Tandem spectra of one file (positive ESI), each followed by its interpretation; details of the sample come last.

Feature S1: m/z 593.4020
strong (>30%): 253.1420 [C12H22NaO4+] 363.2518 [C20H36NaO4+] 423.2726 [C22H40NaO6+] 593.4036 [C32H58NaO8+ precursor]
medium (5-30%): 89.0593 101.0706 193.1210 [C10H18NaO2+] 254.1465 364.2545 424.2761 533.3839
weak (<5%): 85.1018 133.0865 229.1999 263.2050 365.2562 425.2769 534.3852
Annotation?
Best ion formula, uncertain: C32H58NaO8+. (p = 0.51). RT 33.9 min.

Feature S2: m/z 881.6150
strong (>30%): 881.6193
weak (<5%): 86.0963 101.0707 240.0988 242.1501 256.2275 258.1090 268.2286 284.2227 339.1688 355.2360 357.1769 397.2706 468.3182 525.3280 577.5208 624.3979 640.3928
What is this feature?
Low-mass fragments fit 101.0707 C4H9N2O+, 86.0963 C5H12N+. No confident formula. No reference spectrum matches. RT 32.5 min.

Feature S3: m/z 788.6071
strong (>30%): 89.0598 [C4H9O2+] 133.0862 [C6H13O3+] 177.1125 [C8H17O4+]
medium (5-30%): 71.0857 [C5H11+] 73.0649 [C4H9O+] 85.1014 [C6H13+] 87.0439 [C4H7O2+] 97.1014 [C7H13+] 99.1170 [C7H15+] 111.1171 [C8H15+] 117.0910 [C6H13O2+] 131.0701 [C6H11O3+] 221.1392 [C10H21O5+] 225.2589 [C16H33+] 265.1651 [C12H25O6+] 269.2851 [C18H37O+] 313.3109 [C20H41O2+] 357.3368 [C22H45O3+]
Identity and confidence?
Tentatively CCCCCCCCCCCCCCCCOCCOCCOCCOCCOCCOCCOCCOCCOCCOCCOCCOCCO or a related isomer (C40H82O13, [M+NH4]+). Class: Organooxygen compounds. (p = 0.52). RT 32.7 min.
Possible structures for C40H82O13 [M+NH4]+ (probability): CCCCCCCCCCCCCCCCOCCOCCOCCOCCOCCOCCOCCOCCOCCOCCOCCOCCO: 0.38; CCCCCCCCC(CCCCCC)COCCOCCOCCOCCOCCOCCOCCOCCOCCOCCOCCOCCO: 0.05; CCCCCCCCCCCCC(CC)COCCOCCOCCOCCOCCOCCOCCOCCOCCOCCOCCOCCO: 0.04; other: 0.53

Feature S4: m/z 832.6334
strong (>30%): 89.0598 [C4H9O2+] 133.0863 [C6H13O3+] 177.1127 [C8H17O4+]
medium (5-30%): 71.0857 [C5H11+] 73.0649 [C4H9O+] 85.1013 [C6H13+] 87.0444 [C4H7O2+] 97.1016 [C7H13+] 117.0915 [C6H13O2+] 131.0705 [C6H11O3+] 134.0894 221.1385 [C10H21O5+] 225.2583 [C16H33+] 265.1656 [C12H25O6+] 269.2843 [C18H37O+] 313.3107 [C20H41O2+] 357.3372 [C22H45O3+] 832.6377 [C42H90NO14+ precursor]
Identity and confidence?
Ion C42H90NO14+, likely [M+NH4]+ of C42H86O14; structure open. (p = 0.80). RT 32.6 min.
Possible structures for C42H86O14 [M+NH4]+ (probability): CCCCCCCCCCCCCCCCOCCOCCOCCOCCOCCOCCOCCOCCOCCOCCOCCOCCOCCO: 0.26; other: 0.74

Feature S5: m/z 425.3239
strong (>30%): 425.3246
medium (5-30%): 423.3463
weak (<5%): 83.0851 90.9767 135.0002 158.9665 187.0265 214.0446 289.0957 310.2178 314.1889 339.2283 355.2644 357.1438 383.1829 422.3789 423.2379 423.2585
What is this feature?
Low-mass fragments fit 83.0851 C6H11+. No confident formula. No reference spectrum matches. RT 34.2 min.

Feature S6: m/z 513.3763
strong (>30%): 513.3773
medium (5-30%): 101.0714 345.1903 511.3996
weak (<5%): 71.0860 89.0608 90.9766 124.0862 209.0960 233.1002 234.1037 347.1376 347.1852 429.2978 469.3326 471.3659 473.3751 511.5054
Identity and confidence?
Low-mass fragments fit 101.0714 C4H9N2O+, 71.0860 C5H11+. No confident formula. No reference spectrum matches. RT 34.0 min.

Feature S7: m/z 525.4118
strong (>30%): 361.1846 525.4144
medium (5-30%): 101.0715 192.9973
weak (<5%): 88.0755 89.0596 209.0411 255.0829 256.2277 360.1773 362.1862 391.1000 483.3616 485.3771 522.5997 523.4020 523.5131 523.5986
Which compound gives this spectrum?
Low-mass fragments fit 101.0715 C4H9N2O+, 89.0596 C4H9O2+. No confident formula. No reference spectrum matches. RT 34.3 min.

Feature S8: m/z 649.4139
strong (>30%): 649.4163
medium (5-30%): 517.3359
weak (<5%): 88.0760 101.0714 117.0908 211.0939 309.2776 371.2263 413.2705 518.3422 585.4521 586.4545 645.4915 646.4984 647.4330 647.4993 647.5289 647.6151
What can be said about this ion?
Low-mass fragments fit 101.0714 C4H9N2O+, 88.0760 C4H10NO+. No confident formula. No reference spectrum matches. RT 33.9 min.

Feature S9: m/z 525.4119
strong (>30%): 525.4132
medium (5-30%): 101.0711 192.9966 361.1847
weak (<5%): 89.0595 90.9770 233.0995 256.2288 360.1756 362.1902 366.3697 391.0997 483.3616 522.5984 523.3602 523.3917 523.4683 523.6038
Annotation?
Low-mass fragments fit 101.0711 C4H9N2O+, 89.0595 C4H9O2+. No confident formula. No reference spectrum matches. RT 34.3 min.

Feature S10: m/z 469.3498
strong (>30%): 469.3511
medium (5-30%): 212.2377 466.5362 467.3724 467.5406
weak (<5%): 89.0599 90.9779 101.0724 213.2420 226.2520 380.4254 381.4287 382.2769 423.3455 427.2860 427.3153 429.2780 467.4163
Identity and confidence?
Low-mass fragments fit 89.0599 C4H9O2+. No confident formula. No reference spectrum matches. RT 34.1 min.

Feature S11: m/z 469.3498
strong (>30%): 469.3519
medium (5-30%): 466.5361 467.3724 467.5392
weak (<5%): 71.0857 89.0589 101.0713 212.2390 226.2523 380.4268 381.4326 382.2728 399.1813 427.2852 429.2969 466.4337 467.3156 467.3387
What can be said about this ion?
Low-mass fragments fit 101.0713 C4H9N2O+, 71.0857 C5H11+. No confident formula. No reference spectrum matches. RT 34.1 min.

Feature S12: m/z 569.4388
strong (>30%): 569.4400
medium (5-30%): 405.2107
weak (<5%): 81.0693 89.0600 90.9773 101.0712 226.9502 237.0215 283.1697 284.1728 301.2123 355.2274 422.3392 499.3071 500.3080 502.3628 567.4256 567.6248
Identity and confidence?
Low-mass fragments fit 101.0712 C4H9N2O+, 89.0600 C4H9O2+. No confident formula. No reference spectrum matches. RT 34.3 min.

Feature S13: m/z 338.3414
strong (>30%): 256.2643 [C16H34NO+ (C6H10 lost)]
medium (5-30%): 257.2675 338.3427 [C22H44NO+ precursor]
What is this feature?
[M+H]+ of C22H43NO; probably N-cyclohexylhexadecanamide, CCCCCCCCCCCCCCCC(=O)NC1CCCCC1 or a near isomer. Class: Fatty Acyls. (p = 0.75). RT 34.4 min.
Possible structures for C22H43NO [M+H]+ (probability): N-cyclohexylhexadecanamide, CCCCCCCCCCCCCCCC(=O)NC1CCCCC1: 0.75; other: 0.25

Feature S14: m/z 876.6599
strong (>30%): 89.0599 [C4H9O2+] 133.0864 [C6H13O3+] 177.1128 [C8H17O4+]
medium (5-30%): 71.0853 [C5H11+] 73.0649 [C4H9O+] 85.1013 [C6H13+] 87.0444 [C4H7O2+] 97.1013 [C7H13+] 111.1170 [C8H15+] 117.0915 [C6H13O2+] 221.1391 [C10H21O5+] 225.2588 [C16H33+] 265.1651 [C12H25O6+] 269.2840 [C18H37O+] 309.1921 [C14H29O7+] 313.3112 [C20H41O2+] 357.3377 [C22H45O3+] 876.6638 [C44H94NO15+ precursor]
Annotation?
Tentatively CCCCCCCCCCCCCCCCOCCOCCOCCOCCOCCOCCOCCOCCOCCOCCOCCOCCOCCOCCO or a related isomer (C44H90O15, [M+NH4]+). Class: Organooxygen compounds. (p = 0.52). RT 32.5 min.
Possible structures for C44H90O15 [M+NH4]+ (probability): CCCCCCCCCCCCCCCCOCCOCCOCCOCCOCCOCCOCCOCCOCCOCCOCCOCCOCCOCCO: 0.43; other: 0.57

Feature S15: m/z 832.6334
strong (>30%): 89.0599 [C4H9O2+] 133.0863 [C6H13O3+] 177.1129 [C8H17O4+]
medium (5-30%): 71.0856 [C5H11+] 73.0651 [C4H9O+] 83.0857 [C6H11+] 85.1015 [C6H13+] 87.0444 [C4H7O2+] 97.1014 [C7H13+] 111.1171 [C8H15+] 117.0913 [C6H13O2+] 221.1393 [C10H21O5+] 225.2579 [C16H33+] 265.1650 [C12H25O6+] 269.2842 [C18H37O+] 313.3106 [C20H41O2+] 357.3381 [C22H45O3+] 832.6375 [C42H90NO14+ precursor]
Which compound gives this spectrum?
Ion C42H90NO14+, likely [M+NH4]+ of C42H86O14; structure open. (p = 0.80). RT 32.6 min.
Possible structures for C42H86O14 [M+NH4]+ (probability): CCCCCCCCCCCCCCCCOCCOCCOCCOCCOCCOCCOCCOCCOCCOCCOCCOCCOCCO: 0.26; other: 0.74

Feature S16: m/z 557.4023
strong (>30%): 389.2162 [C18H38NaO3S2+] 557.4041 [C30H62NaO3S2+ precursor]
medium (5-30%): 261.1894 [C14H29O2S+] 339.2346 [C18H36NaO2S+] 388.2101 390.2188 391.2143 393.1736 517.3384 555.4241
weak (<5%): 89.0595 101.0713 224.1582 327.0349 387.1273 423.3463 539.3806 554.4097
Best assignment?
Best ion formula, uncertain: C30H62NaO3S2+. (p = 0.57). RT 34.0 min.
Possible structures for C30H62O3S2 [M+Na]+ (probability): CCCCCCCCCCCCSCCOCCOCCS(=O)CCCCCCCCCCCC (in silico): 0.13; other: 0.87

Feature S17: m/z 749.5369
strong (>30%): 749.5405 [C38H78NaO12+ precursor]
weak (<5%): 89.0599 [C4H9O2+] 133.0864 [C6H13O3+]
What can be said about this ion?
Tentatively CCCCCCCCCCCCCCCCOCCOCCOCCOCCOCCOCCOCCOCCOCCOCCOCCO or a related isomer (C38H78O12, [M+Na]+). Class: Organooxygen compounds. This ion alone may not settle the call. (p = 0.52). RT 32.8 min.

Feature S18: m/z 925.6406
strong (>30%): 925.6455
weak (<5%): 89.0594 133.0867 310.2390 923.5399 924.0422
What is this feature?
Best ion formula, uncertain: C46H94NaO16+. This ion alone may not settle the call. RT 32.5 min.

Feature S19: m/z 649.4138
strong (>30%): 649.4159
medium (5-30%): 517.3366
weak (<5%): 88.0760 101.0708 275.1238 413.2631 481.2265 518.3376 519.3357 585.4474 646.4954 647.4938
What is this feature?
Low-mass fragments fit 101.0708 C4H9N2O+, 88.0760 C4H10NO+. No confident formula. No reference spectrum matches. RT 34.0 min.

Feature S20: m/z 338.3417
strong (>30%): 256.2643 [C16H34NO+ (C6H10 lost)]
medium (5-30%): 257.2677 338.3425 [C22H44NO+ precursor]
Identity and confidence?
[M+H]+ of C22H43NO; probably N-cyclohexylhexadecanamide, CCCCCCCCCCCCCCCC(=O)NC1CCCCC1 or a near isomer. Class: Fatty Acyls. (p = 0.75). RT 34.4 min.
Possible structures for C22H43NO [M+H]+ (probability): N-cyclohexylhexadecanamide, CCCCCCCCCCCCCCCC(=O)NC1CCCCC1: 0.75; other: 0.25

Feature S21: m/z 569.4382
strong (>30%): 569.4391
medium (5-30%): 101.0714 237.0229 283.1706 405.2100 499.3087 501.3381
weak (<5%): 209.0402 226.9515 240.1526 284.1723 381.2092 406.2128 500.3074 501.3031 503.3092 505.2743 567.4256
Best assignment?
Low-mass fragments fit 101.0714 C4H9N2O+. No confident formula. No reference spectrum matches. RT 34.2 min.

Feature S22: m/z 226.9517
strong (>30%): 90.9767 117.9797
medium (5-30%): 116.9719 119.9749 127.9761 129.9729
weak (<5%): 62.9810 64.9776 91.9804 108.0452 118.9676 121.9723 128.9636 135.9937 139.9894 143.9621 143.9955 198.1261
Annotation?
Reads as inorganic or metal-containing ion. (p = 0.65). RT 34.3 min.

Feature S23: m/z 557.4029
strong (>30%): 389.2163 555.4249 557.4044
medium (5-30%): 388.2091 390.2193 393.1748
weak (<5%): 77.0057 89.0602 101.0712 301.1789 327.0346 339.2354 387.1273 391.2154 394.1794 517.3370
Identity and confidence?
Best ion formula, uncertain: C30H62NaO3S2+. RT 33.9 min.

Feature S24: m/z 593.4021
strong (>30%): 253.1415 [C12H22NaO4+] 363.2515 [C20H36NaO4+] 423.2731 [C22H40NaO6+] 593.4038 [C32H58NaO8+ precursor]
medium (5-30%): 101.0713 254.1445 364.2558 424.2766 533.3830 [C30H54NaO6+ (C2H4O2 lost)] 534.3854
weak (<5%): 89.0602 193.1204 263.2054 425.2801 535.3910
Best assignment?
Best ion formula, uncertain: C32H58NaO8+. (p = 0.51). RT 33.9 min.

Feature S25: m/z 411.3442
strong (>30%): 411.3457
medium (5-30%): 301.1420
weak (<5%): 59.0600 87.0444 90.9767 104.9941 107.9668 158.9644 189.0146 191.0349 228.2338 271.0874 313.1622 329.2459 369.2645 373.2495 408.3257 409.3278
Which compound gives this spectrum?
Low-mass fragments fit 87.0444 C4H7O2+, 59.0600 C2H7N2+. No confident formula. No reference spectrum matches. RT 34.3 min.

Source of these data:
Species: Pseudomonas putida
Mass spectrometer: maXis
Preparation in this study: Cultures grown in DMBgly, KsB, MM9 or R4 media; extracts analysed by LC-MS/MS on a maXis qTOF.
Strain: BW11M1
Medium: DMBgly
Dataset: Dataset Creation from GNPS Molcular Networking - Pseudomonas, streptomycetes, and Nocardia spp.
